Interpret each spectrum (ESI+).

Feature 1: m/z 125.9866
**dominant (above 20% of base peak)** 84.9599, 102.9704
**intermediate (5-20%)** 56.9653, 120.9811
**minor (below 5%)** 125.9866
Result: Probably not a sample metabolite as such: calcium adduct ion, CaC3H4NO2+. Retention time: 200 s.

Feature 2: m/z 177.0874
**dominant (above 20% of base peak)** 56.0500 [C3H6N+ (C3H7NO4 lost)], 102.0552 [C4H8NO2+ from *CCNCC(=O)O]
**intermediate (5-20%)** 117.0702, 119.0495, 131.0820 [C5H11N2O2+ (CH2O2 lost)], 177.0873 [precursor]
**minor (below 5%)** 103.0585, 159.0768
Result: [M+H]+ of C6H12N2O4, probably Ethylenediaminediacetic acid, O=C(O)CNCCNCC(=O)O. Likely class: Carboxylic acids and derivatives. Retention time: 197 s.
Possible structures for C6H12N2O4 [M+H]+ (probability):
- 0.72 Ethylenediaminediacetic acid, O=C(O)CNCCNCC(=O)O
- 0.11 2-[2-aminoethyl(carboxymethyl)amino]acetic acid, NCCN(CC(=O)O)CC(=O)O
- 0.17 none of these

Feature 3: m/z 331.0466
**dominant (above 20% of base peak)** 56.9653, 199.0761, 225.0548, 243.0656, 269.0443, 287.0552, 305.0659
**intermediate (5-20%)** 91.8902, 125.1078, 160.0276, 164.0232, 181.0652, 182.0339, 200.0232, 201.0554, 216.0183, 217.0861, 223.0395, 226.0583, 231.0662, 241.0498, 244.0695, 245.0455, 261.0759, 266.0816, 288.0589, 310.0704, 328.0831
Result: By mass alone: 125.1078 C7H13N2+. Formula candidates: C16H11O8+, score 0.17. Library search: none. Retention time: 206 s.

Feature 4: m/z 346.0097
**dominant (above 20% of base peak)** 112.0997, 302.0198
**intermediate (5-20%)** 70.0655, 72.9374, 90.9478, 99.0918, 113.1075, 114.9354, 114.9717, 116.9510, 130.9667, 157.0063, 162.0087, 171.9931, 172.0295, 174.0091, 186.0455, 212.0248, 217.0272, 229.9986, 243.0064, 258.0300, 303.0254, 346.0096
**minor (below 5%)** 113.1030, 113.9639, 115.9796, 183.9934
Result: Mass differences fit CO2 to 302.0198. By mass alone: 113.1075 C6H13N2+, 99.0918 C5H11N2+, 70.0655 C4H8N+. Commonly read as 70.0655 (proline immonium), though other structures fit. Formula: undetermined. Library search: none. Retention time: 201 s.

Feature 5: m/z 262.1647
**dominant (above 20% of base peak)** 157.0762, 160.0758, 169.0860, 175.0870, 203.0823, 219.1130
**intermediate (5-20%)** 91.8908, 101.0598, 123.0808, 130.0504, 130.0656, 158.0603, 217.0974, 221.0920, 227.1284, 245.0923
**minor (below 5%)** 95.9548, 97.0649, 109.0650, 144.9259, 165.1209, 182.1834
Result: Best ion formula, uncertain: C12H24NO5+. This scan alone may not settle the call. Much of the strong signal is not assigned to this ion. Retention time: 194 s.

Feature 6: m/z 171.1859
**dominant (above 20% of base peak)** 100.1122 [C6H14N+ (C4H9N lost)], 111.0807, 142.1469
**intermediate (5-20%)** 55.0547 [C4H7+ (C6H16N2 lost)], 56.0500 [C3H6N+ (C7H17N lost)], 67.0546 [C5H7+ (C5H16N2 lost)], 69.0703 [C5H9+ (C5H14N2 lost)], 71.0495, 72.0447, 72.0811 [C4H10N+ (C6H13N lost)], 83.0858 [C6H11+ (C4H12N2 lost)], 86.0966 [C5H12N+ (C5H11N lost)], 88.9527, 89.0711, 93.0700 [C7H9+ (C3H14N2 lost)], 97.0650, 101.1156, 107.0856, 109.1014, 113.1075 [C6H13N2+ (C4H10 lost)], 125.0965, 154.1229, 171.1859 [precursor]
**minor (below 5%)** 128.1438 [C8H18N+ (C2H5N lost)], 137.0966, 148.9772, 150.0145, 153.0912
Result: C10H23N2+; most likely C10H22N2 as [M+H]+. No structure assigned. Retention time: 205 s.

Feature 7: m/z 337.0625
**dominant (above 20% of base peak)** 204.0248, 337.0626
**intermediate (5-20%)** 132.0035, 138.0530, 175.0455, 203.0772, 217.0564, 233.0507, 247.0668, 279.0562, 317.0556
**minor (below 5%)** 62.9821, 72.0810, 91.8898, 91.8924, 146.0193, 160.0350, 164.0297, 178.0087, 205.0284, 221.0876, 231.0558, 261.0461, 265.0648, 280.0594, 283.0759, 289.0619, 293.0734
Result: Mass differences fit HF to 317.0556. By mass alone: 72.0810 C4H10N+. Formula: undetermined. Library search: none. Retention time: 207 s.

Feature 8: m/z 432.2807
**dominant (above 20% of base peak)** 89.0598 [C4H9O2+ from *CCOCCO], 133.0863 [C6H13O3+ from *CCOCCOCCO]
**intermediate (5-20%)** 177.1125 [C8H17O4+ from *CCOCCOCCOCCO], 415.2541 [C18H39O10+ (NH3 lost)]
**minor (below 5%)** 87.0442 [C4H7O2+], 90.0632, 134.0896, 416.2576
Result: [M+NH4]+ of C18H38O10, probably Nonaethylene glycol, OCCOCCOCCOCCOCCOCCOCCOCCOCCO. Likely class: Organooxygen compounds. Retention time: 196 s.
Possible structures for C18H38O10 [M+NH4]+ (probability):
- 0.88 Nonaethylene glycol, OCCOCCOCCOCCOCCOCCOCCOCCOCCO
- 0.12 none of these

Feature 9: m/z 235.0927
**dominant (above 20% of base peak)** 56.0500 [C3H6N+ (C5H9NO6 lost)], 102.0551 [C4H8NO2+ from *CCNCC(=O)O], 132.0659 [C5H10NO3+ (C3H5NO3 lost)], 160.0606 [C6H10NO4+ from *CCN(CC(=O)O)CC(=O)O], 235.0926 [precursor]
**intermediate (5-20%)** 189.0875 [C7H13N2O4+ (CH2O2 lost)], 217.0822 [C8H13N2O5+ (H2O lost)]
**minor (below 5%)** 86.0965, 88.0395, 103.0585, 114.0553, 161.0638
Result: [M+H]+ of C8H14N2O6, probably Ethylenediaminetriacetic acid, O=C(O)CNCCN(CC(=O)O)CC(=O)O. Likely class: Carboxylic acids and derivatives. Retention time: 201 s.
Possible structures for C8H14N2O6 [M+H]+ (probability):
- 0.71 Ethylenediaminetriacetic acid, O=C(O)CNCCN(CC(=O)O)CC(=O)O
- 0.29 none of these

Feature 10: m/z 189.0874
**dominant (above 20% of base peak)** 102.0552 [C4H8NO2+ (C3H5NO2 lost)]
**intermediate (5-20%)** 56.0500 [C3H6N+ (C4H7NO4 lost)], 58.0657 [C3H8N+ (C4H5NO4 lost)], 71.0495 [C4H7O+ (C3H6N2O3 lost)], 143.0819 [C6H11N2O2+ (CH2O2 lost)], 189.0875 [precursor]
**minor (below 5%)** 70.0655, 103.0585, 114.0552, 130.0741, 171.1382
Result: [M+H]+ of C7H12N2O4; best candidate, uncertain: 2-[3-(carboxymethyl)imidazolidin-1-yl]acetic acid, O=C(O)CN1CCN(CC(=O)O)C1. Likely class: Carboxylic acids and derivatives. Retention time: 194 s.
Possible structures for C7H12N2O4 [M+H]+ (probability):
- 0.63 2-[3-(carboxymethyl)imidazolidin-1-yl]acetic acid, O=C(O)CN1CCN(CC(=O)O)C1
- 0.37 none of these

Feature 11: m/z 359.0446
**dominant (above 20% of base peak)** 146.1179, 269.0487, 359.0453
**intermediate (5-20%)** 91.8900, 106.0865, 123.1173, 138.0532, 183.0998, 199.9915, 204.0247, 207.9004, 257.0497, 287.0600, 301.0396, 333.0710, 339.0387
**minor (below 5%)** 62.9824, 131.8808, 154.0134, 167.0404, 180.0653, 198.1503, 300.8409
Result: Mass differences fit HF to 339.0387. By mass alone: 154.0134 C6H4NO4+, 146.1179 C7H16NO2+, 123.1173 C9H15+, 106.0865 C4H12NO2+. Formula: undetermined. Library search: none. Retention time: 195 s.

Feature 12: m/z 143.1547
**dominant (above 20% of base peak)** 72.0811 [C4H10N+ (C4H9N lost)], 84.9599, 100.1122 [C6H14N+ (C2H5N lost)], 102.9704, 114.1154
**intermediate (5-20%)** 56.0500 [C3H6N+ (C5H13N lost)], 70.0655 [C4H8N+ (C4H11N lost)], 85.0762 [C4H9N2+ (C4H10 lost)], 99.0918 [C5H11N2+ (C3H8 lost)], 101.1156, 120.0239, 120.9811, 125.9866, 143.1547 [precursor]
**minor (below 5%)** 58.0656, 84.0684, 98.0967, 100.0393, 115.1188, 122.0195
Result: C8H19N2+; most likely C8H18N2 as [M+H]+. No structure assigned. Retention time: 197 s.

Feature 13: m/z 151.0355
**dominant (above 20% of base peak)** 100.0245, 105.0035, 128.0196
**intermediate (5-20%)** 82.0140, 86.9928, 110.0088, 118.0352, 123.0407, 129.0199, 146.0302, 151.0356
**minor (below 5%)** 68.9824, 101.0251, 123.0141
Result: Probably not a sample metabolite as such: magnesium adduct ion, MgC5H7N2O2+. Retention time: 199 s.

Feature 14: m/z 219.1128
**dominant (above 20% of base peak)** 90.9768, 160.0759 [C10H10NO+ (C2H5NO lost)]
**intermediate (5-20%)** 70.0105, 88.0481, 95.0859 [C7H11+ (C5H4N2O2 lost)], 97.0650 [C6H9O+ (C6H6N2O lost)], 116.0082, 119.0857 [C9H11+ (C3H4N2O2 lost)], 121.1237, 137.0965 [C9H13O+ (C3H2N2O lost)], 161.0791, 172.9435, 183.1025, 195.2319, 202.0872 [C12H12NO2+ (NH3 lost)], 208.9511
Result: [M+H]+ of C12H14N2O2; probably N-Acetylserotonin, CC(=O)NCCc1c[nH]c2ccc(O)cc12 or a near isomer. Likely class: Indoles and derivatives. Retention time: 196 s.
Possible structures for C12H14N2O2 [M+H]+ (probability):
- 0.34 N-Acetylserotonin, CC(=O)NCCc1c[nH]c2ccc(O)cc12
- 0.66 none of these

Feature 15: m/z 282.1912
**dominant (above 20% of base peak)** 89.0599 [C4H9O2+ (C8H19NO4 lost)], 91.8908, 133.0866 [C6H13O3+ (C6H15NO3 lost)], 177.1127 [C8H17O4+ (C4H11NO2 lost)], 282.1917 [precursor]
**intermediate (5-20%)** 90.0631, 116.0192, 116.0958, 124.1094, 138.9876, 196.0576
**minor (below 5%)** 50.9373, 59.0495 [C3H7O+]
Result: [M+NH4]+ of C12H24O6, probably 18-Crown-6, C1COCCOCCOCCOCCOCCO1. Likely class: Organooxygen compounds. Retention time: 197 s.
Possible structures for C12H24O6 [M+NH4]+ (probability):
- 0.77 18-Crown-6, C1COCCOCCOCCOCCOCCO1
- 0.23 none of these

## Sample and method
Organism or sample type: Rattus norvegicus
Mass spectrometer: Q Exactive
Sex: male
Data set: Nicotine Feeding Response Metabolomics
Tags: nicotine, untargetted metabolomics
Repository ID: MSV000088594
